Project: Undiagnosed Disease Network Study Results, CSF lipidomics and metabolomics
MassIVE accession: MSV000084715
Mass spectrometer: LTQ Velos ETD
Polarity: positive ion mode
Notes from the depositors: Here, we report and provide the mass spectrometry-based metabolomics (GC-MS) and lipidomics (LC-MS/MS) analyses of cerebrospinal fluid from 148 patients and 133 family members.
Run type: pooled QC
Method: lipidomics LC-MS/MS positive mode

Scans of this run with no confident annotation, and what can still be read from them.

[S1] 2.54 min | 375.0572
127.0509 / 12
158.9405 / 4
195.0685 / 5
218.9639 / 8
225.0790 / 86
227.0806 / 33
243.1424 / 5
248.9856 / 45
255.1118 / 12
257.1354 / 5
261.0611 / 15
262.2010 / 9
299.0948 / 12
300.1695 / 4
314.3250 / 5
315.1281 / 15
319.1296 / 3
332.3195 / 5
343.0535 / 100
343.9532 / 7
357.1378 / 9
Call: Tentative composition C9H22NaO10P2+. This ion alone may not settle the call.

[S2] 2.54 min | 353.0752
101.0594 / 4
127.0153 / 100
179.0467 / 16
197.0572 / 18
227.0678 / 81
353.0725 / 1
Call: Ion C9H23O10P2+, likely [M+H]+ of C9H22O10P2; structure open.
Assigned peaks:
- 127.0153 C2H8O4P+
- 179.0467 C6H12O4P+ (loss of C3H11O6P)
- 197.0572 C6H14O5P+ (loss of C3H9O5P)
- 227.0678 C7H16O6P+ (loss of C2H7O4P)
- 353.0725 C9H23O10P2+ (precursor)
Ranked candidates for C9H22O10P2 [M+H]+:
- COP(=O)(OC)OCC(CO)(CO)COP(=O)(OC)OC (in silico), p=0.18
- something else, p=0.82

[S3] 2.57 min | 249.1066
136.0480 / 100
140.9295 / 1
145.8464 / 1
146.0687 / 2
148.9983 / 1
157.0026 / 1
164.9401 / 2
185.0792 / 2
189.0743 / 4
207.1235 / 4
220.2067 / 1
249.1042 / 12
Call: Tentative composition C8H14N6NaO2+. This scan alone may not settle the call.
Assigned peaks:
- 136.0480 C4H7N3NaO+ (loss of C4H7N3O)
- 189.0743 C7H10N4NaO+ (loss of CH4N2O)
- 249.1042 C8H14N6NaO2+ (precursor)

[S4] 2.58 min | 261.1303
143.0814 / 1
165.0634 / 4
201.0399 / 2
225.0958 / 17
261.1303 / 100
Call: The ion is C10H22NaO6+. This ion alone may not settle the call.

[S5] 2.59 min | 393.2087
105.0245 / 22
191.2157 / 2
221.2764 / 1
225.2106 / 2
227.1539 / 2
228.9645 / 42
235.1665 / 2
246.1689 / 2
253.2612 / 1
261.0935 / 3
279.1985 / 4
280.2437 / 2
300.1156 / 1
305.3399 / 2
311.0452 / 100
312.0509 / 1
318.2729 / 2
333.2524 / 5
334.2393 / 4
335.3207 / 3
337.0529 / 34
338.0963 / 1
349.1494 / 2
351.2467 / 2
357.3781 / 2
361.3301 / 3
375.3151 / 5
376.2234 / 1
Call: Tentative composition C16H34NaO9+. This ion alone may not settle the call. Much of the strong signal is not assigned to this ion.

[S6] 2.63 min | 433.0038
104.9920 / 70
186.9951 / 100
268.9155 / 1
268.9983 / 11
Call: Likely salt cluster ion: C10H15O10Na6+.

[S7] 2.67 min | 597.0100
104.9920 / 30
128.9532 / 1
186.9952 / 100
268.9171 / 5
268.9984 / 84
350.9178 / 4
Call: Likely salt cluster ion: C14H21O14Na8+.

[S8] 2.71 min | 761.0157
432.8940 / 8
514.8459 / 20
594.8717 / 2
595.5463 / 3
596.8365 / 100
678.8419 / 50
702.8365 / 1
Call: Likely salt cluster ion: C18H27O18Na10+. This scan alone may not settle the call.
